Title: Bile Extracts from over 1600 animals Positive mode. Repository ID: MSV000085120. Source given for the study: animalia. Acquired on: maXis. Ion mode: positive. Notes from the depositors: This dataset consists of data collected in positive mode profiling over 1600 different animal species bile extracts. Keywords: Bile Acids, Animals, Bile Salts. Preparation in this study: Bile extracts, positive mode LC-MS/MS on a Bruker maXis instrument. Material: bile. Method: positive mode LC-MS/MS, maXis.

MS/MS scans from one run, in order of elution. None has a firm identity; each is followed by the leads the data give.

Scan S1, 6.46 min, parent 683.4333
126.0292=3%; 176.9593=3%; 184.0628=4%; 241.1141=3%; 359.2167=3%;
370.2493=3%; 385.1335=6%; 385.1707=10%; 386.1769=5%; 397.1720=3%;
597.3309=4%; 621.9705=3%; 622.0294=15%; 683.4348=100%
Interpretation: The ion is C35H64NaO11+. This ion alone may not settle the call.

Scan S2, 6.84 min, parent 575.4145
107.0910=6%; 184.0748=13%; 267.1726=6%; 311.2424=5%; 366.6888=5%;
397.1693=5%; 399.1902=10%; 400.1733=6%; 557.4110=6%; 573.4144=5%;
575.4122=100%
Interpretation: Tentative composition C30H60N2O6P+. A better scan would help confirm this.

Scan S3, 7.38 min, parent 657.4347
107.0533=9%; 149.0602=10% = C9H9O2+; 163.0735=4% = C10H11O2+; 163.1098=16%; 164.1152=4%;
168.0676=4%; 184.0739=20%; 219.1536=9%; 219.1779=14%; 242.1195=4%;
256.2624=4%; 267.1237=100% = C14H19O5+; 268.0494=4%; 268.1318=12%; 296.2832=4%;
323.1183=13%; 323.1860=85% = C18H27O5+; 324.1821=23%; 332.2890=5%; 365.1986=4% = C20H29O6+;
415.1742=23% = C23H27O7+; 416.1939=5%; 427.2263=5%; 433.1930=10%; 471.2224=15%;
489.2109=5%; 527.2947=11% = C31H43O7+
Interpretation: [M+H]+ of C39H60O8; best candidate, uncertain: CC(C)(C)c1cc(CCC(=O)OCC(CO)(CO)COC(=O)CCc2cc(C(C)(C)C)c(O)c(C(C)(C)C)c2)cc(C(C)(C)C)c1O. Likely class: Benzene and substituted derivatives. (p = 0.60).
Possible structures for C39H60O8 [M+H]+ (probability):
  60% CC(C)(C)c1cc(CCC(=O)OCC(CO)(CO)COC(=O)CCc2cc(C(C)(C)C)c(O)c(C(C)(C)C)c2)cc(C(C)(C)C)c1O
  7% CC(C)(C)c1cc(CCC(=O)OCC(C)(COC(=O)CCc2cc(C(C)(C)C)c(O)c(C(C)(C)C)c2)C(O)O)cc(C(C)(C)C)c1O
  33% something else

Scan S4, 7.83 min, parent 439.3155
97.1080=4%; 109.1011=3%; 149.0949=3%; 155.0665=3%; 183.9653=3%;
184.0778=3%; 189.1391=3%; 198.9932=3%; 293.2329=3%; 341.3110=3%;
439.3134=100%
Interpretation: Tentative composition C27H44NaO3+. This ion alone may not settle the call.

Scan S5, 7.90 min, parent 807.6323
146.9826=63% = C4H4O4P+; 164.9951=5% = C4H6O5P+; 184.0730=100% = C5H15NO4P+; 185.0803=12%; 200.9560=5%;
204.0748=6%; 363.3132=6%; 469.2670=5% = C25H42O6P+; 604.5459=4%; 605.4811=5%;
605.5209=12%; 605.5489=14%; 606.5371=5%; 624.5742=14%; 625.5101=6%;
625.5754=8%; 626.5195=9%; 626.5827=28%; 627.5428=19%; 628.4637=7% = C35H67NO6P+;
636.2963=4%; 748.5779=6%; 749.5350=9%; 750.4926=5%; 750.5815=18% = C44H81NO6P+;
751.4633=4%; 751.5258=19%; 751.5730=11% = C43H80N2O6P+
Interpretation: Tentative composition C47H88N2O6P+. (p = 0.56)

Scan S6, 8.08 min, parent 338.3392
100.0749=3%; 102.0924=6% = C5H12NO+; 107.0815=3%; 114.0905=4%; 116.1076=4%;
165.0540=3%; 184.0608=3%; 256.2616=100% = C16H34NO+; 257.2627=19%; 258.2662=6%;
338.3390=15% = C22H44NO+ precursor
Interpretation: [M+H]+ of C22H43NO; a weak lead is N-cyclohexylhexadecanamide, CCCCCCCCCCCCCCCC(=O)NC1CCCCC1 or something close to it. Likely class: Fatty Acyls. (p = 0.63).
Possible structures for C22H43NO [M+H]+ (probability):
  63% N-cyclohexylhexadecanamide, CCCCCCCCCCCCCCCC(=O)NC1CCCCC1
  37% something else

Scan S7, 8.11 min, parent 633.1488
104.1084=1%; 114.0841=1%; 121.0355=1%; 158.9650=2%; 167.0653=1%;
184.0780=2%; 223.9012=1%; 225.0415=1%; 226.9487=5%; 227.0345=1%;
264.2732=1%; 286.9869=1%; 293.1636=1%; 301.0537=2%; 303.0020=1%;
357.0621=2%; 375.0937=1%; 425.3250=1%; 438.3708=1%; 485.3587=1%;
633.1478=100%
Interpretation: Reads as siloxane background ion. A better scan would help confirm this. (p = 0.93)

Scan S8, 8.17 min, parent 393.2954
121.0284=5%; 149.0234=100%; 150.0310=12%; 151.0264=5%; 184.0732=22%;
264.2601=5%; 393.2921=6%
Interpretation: Likely formula C22H42O4 ([M+Na]+, ion C22H42NaO4+).

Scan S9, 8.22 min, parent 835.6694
109.0976=5%; 121.1009=7% = C9H13+; 146.9828=38%; 158.9665=8%; 184.0339=6%;
184.0704=71%; 184.8809=7%; 186.0840=5%; 226.9461=13%; 362.9286=6%;
381.3181=5% = C27H41O+; 430.9242=6%; 445.3607=4%; 467.2457=5%; 471.3250=6% = C26H48O5P+;
612.6029=7%; 631.5685=5%; 652.6049=100%; 653.4827=7% = C36H71NaO6P+; 653.5994=44%;
654.5735=15%; 655.5735=4%; 776.5926=79% = C44H84NNaO6P+; 777.5505=30%; 777.5961=34%;
778.5865=23%; 779.5627=5%; 835.6710=46% = C47H93N2NaO6P+ precursor
Interpretation: Probably SM 42:2;O2, C47H93N2O6P, as [M+Na]+. A better scan would help confirm this. (p = 0.71)

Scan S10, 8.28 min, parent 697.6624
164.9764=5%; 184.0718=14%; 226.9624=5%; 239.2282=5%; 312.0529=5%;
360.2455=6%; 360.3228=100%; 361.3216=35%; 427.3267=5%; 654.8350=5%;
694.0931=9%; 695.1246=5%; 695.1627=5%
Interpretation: Tentative composition C44H86N2NaO2+. This ion alone may not settle the call. (p = 0.87)

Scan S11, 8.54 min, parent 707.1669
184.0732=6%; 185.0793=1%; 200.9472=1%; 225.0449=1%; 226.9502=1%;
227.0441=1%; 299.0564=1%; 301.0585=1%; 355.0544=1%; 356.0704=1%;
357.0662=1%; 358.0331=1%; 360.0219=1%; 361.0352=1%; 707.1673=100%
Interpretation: Reads as siloxane background ion. A better scan would help confirm this. (p = 0.93)

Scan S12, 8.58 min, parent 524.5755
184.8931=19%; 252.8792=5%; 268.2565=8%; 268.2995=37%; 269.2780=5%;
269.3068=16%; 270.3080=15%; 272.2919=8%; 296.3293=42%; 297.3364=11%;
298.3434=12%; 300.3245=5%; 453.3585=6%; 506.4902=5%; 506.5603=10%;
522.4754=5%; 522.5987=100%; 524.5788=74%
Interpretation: Likely formula C35H73NO ([M+H]+, ion C35H74NO+).

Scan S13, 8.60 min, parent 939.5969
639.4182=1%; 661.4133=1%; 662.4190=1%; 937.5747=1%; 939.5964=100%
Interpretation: Tentative composition C51H88O13P+. A better scan would help confirm this.

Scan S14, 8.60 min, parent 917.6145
149.0618=11%; 184.0799=5%; 219.1718=10%; 226.9456=6%; 259.1688=10% = C17H23O2+;
267.1247=5% = C14H19O5+; 415.1723=98%; 416.1796=25%; 417.1783=7%; 471.2340=84%;
472.2407=29%; 473.2339=7%; 527.3000=100% = C31H43O7+; 528.3039=33%; 529.3055=5%;
563.2250=25% = C32H35O9+; 564.2186=7%; 581.2299=24%; 582.2434=5%; 583.3254=6% = C34H47O8+;
584.3785=5%; 619.2886=26% = C36H43O9+; 620.2913=7%; 637.2985=10% = C36H45O10+; 638.2841=5%;
675.3485=12% = C40H51O9+; 676.3448=5%; 731.4177=16% = C44H59O9+
Interpretation: [M+H]+ of C56H84O10; best candidate, uncertain: CC(C)(C)c1cc(CCC(=O)OCC(CO)(COC(=O)CCc2cc(C(C)(C)C)c(O)c(C(C)(C)C)c2)COC(=O)CCc2cc(C(C)(C)C)c(O)c(C(C)(C)C)c2)cc(C(C)(C)C)c1O. A better scan would help confirm this. (p = 0.68).
Possible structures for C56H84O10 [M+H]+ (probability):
  68% CC(C)(C)c1cc(CCC(=O)OCC(CO)(COC(=O)CCc2cc(C(C)(C)C)c(O)c(C(C)(C)C)c2)COC(=O)CCc2cc(C(C)(C)C)c(O)c(C(C)(C)C)c2)cc(C(C)(C)C)c1O
  32% something else

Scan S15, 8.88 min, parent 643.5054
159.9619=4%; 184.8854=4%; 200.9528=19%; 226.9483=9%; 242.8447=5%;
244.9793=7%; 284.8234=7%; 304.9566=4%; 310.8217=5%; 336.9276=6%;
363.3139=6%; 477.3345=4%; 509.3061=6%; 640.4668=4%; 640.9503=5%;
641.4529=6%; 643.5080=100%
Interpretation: The ion is C36H69N2O7+. What was isolated is the M+2 isotope of that ion.
